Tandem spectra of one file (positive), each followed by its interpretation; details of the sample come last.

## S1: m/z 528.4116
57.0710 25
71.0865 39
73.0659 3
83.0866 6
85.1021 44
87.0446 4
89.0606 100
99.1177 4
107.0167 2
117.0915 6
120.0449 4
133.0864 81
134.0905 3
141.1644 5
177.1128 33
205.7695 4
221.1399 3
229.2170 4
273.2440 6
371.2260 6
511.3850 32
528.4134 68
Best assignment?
By mass alone: 141.1644 C10H21+, 117.0915 C6H13O2+, 89.0606 C4H9O2+, 85.1021 C6H13+, 83.0866 C6H11+, 71.0865 C5H11+. Commonly read as 89.0606 (polyethylene glycol unit), though other structures fit. RT = 2.1 min

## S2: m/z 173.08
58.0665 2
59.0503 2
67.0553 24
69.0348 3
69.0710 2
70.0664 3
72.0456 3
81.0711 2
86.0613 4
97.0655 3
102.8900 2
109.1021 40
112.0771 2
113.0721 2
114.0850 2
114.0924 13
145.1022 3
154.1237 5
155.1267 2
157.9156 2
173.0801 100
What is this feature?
By mass alone: 97.0655 C6H9O+, 67.0553 C5H7+. RT = 2.1 min

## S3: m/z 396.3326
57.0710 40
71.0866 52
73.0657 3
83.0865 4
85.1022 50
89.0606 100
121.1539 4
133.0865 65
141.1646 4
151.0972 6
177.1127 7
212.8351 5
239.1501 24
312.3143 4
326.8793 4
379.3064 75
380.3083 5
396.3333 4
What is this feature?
By mass alone: 133.0865 C6H13O3+, 89.0606 C4H9O2+, 85.1022 C6H13+, 71.0866 C5H11+. Commonly read as 133.0865 (polyethylene glycol unit), 89.0606 (polyethylene glycol unit), though other structures fit. RT = 2.1 min

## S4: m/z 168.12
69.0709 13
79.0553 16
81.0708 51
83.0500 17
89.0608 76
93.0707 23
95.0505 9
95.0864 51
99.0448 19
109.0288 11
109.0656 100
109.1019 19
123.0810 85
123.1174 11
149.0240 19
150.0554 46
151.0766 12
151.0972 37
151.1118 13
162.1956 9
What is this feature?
Unknown. RT = 2.2 min

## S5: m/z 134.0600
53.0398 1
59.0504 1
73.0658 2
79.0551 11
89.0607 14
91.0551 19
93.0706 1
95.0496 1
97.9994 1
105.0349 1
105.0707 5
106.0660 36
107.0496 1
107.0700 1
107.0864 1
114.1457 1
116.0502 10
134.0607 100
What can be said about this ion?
By mass alone: 116.0502 C8H6N+, 106.0660 C7H8N+, 91.0551 C7H7+, 89.0607 C4H9O2+, 79.0551 C6H7+, 73.0658 C4H9O+. Commonly read as 91.0551 (benzyl or tropylium), 89.0607 (polyethylene glycol unit), though other structures fit. RT = 2.2 min

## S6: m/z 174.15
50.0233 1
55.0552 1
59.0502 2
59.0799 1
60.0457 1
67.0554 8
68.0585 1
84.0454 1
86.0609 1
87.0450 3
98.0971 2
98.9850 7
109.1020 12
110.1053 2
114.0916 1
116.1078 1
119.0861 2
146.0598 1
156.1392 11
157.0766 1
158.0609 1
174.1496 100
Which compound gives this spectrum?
By mass alone: 156.1392 C9H18NO+, 116.1078 C6H14NO+, 98.0971 C6H12N+, 87.0450 C4H7O2+, 86.0609 C4H8NO+, 59.0502 C3H7O+, 55.0552 C4H7+. RT = 2.2 min

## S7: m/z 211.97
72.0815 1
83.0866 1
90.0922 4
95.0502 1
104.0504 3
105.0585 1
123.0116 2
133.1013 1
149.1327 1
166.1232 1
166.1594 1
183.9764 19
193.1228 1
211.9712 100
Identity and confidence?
Unknown. RT = 2.2 min

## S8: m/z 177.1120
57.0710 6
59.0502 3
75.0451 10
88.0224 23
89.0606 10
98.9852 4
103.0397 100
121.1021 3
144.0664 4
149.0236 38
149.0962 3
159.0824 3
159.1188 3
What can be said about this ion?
By mass alone: 103.0397 C4H7O3+, 89.0606 C4H9O2+, 75.0451 C3H7O2+, 57.0710 C4H9+. RT = 2.3 min

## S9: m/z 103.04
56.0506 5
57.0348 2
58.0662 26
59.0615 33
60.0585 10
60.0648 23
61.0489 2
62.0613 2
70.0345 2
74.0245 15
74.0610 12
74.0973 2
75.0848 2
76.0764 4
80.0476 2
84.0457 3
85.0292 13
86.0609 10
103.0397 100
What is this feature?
By mass alone: 85.0292 C4H5O2+, 74.0245 C2H4NO2+. RT = 2.3 min

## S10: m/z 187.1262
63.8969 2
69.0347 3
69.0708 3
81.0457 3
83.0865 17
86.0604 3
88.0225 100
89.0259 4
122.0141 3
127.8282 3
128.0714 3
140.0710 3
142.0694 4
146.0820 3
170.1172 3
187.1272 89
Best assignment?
By mass alone: 83.0865 C6H11+. RT = 2.3 min

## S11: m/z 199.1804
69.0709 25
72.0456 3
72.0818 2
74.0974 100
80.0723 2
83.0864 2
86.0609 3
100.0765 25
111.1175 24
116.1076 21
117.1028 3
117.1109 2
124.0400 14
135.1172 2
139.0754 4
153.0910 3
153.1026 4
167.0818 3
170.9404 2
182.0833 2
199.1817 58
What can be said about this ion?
By mass alone: 116.1076 C6H14NO+, 111.1175 C8H15+, 100.0765 C5H10NO+, 74.0974 C4H12N+, 69.0709 C5H9+. RT = 2.4 min

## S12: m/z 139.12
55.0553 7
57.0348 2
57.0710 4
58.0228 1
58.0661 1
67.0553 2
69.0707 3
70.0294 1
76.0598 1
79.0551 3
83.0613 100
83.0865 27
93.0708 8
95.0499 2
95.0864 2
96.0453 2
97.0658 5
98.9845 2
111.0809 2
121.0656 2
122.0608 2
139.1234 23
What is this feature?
Not annotated. RT = 2.4 min

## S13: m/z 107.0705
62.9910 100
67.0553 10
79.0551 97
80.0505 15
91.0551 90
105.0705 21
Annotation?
No confident match or formula. RT = 2.5 min

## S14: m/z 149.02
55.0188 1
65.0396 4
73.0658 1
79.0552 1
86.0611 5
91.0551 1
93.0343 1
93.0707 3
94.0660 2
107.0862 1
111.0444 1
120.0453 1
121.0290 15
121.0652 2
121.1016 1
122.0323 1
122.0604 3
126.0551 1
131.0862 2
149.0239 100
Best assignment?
By mass alone: 93.0343 C6H5O+, 65.0396 C5H5+. RT = 2.5 min

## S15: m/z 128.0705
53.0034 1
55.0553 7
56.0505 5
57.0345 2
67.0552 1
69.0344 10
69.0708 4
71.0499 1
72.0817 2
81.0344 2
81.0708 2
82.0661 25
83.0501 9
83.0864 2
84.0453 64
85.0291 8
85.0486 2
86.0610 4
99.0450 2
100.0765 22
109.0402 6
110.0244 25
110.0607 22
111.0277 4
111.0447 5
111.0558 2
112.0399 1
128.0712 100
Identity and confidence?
By mass alone: 111.0447 C6H7O2+, 110.0607 C6H8NO+, 100.0765 C5H10NO+, 86.0610 C4H8NO+, 85.0291 C4H5O2+, 84.0453 C4H6NO+, 83.0501 C5H7O+, 82.0661 C5H8N+, 69.0708 C5H9+, 69.0344 C4H5O+, 56.0505 C3H6N+, 55.0553 C4H7+. Commonly read as 84.0453 (glutamate or glutamine fragment), though other structures fit. RT = 2.5 min

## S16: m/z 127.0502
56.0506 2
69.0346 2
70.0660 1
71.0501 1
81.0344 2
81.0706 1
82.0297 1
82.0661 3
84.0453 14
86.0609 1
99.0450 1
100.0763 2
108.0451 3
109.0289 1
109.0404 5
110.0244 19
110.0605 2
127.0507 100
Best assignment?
By mass alone: 110.0244 C5H4NO2+, 109.0404 C5H5N2O+, 99.0450 C5H7O2+, 84.0453 C4H6NO+, 82.0297 C4H4NO+, 81.0344 C5H5O+, 69.0346 C4H5O+. Commonly read as 84.0453 (glutamate or glutamine fragment), though other structures fit. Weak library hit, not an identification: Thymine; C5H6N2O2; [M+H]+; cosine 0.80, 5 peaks. RT = 2.6 min

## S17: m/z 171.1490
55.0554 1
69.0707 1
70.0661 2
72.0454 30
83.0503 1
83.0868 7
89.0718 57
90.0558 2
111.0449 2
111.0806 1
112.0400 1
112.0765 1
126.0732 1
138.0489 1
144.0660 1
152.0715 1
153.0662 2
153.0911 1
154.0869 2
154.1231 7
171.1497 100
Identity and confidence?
By mass alone: 89.0718 C3H9N2O+, 72.0454 C3H6NO+. RT = 2.6 min

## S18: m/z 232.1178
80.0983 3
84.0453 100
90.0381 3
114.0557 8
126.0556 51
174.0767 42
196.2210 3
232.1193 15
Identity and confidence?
By mass alone: 126.0556 C6H8NO2+, 114.0557 C5H8NO2+, 84.0453 C4H6NO+. Commonly read as 84.0453 (glutamate or glutamine fragment), though other structures fit. RT = 2.6 min

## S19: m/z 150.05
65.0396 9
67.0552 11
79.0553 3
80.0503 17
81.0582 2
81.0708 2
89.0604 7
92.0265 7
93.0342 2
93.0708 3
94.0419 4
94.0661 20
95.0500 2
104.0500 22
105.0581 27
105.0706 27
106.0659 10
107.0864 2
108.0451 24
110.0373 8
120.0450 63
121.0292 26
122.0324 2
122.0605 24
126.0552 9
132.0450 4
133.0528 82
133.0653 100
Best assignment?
By mass alone: 105.0706 C8H9+. RT = 2.6 min

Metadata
Instrument: Q Exactive
Preparation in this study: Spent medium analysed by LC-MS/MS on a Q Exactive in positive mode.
Treatment: no bacteria (control)
Material: spent medium
Method: Q Exactive, positive mode, LC-MS/MS
Run type: medium control
Dataset: Avena isolates exudates uptake
Keywords: Avena, isolates, exudates, uptake
Accession: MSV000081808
